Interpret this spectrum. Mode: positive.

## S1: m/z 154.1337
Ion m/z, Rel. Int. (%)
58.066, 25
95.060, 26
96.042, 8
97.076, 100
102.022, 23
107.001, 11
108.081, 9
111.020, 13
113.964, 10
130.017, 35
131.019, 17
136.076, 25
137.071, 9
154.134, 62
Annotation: C8H16N3+; most likely C8H15N3 as [M+H]+. No structure assigned. Confidence 0.82. RT = 0.4 min.
Peak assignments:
m/z 58.066 C3H8N+ (C5H8N2 lost)
m/z 95.060 C5H7N2+ (C3H9N lost)
m/z 97.076 C5H9N2+ (C3H7N lost)
m/z 108.081 C7H10N+ (CH6N2 lost)
m/z 154.134 C8H16N3+ precursor

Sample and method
Sample origin: Homo sapiens
Acquired on: Q Exactive
Study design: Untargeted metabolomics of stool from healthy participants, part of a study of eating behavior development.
Sample metadata: material: stool; method: C18 RP-UHPLC, Q Exactive, positive mode; extract: ethanol-water (9:1); clinical group: healthy
Dataset: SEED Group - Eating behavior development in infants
Keywords: Metabolomics
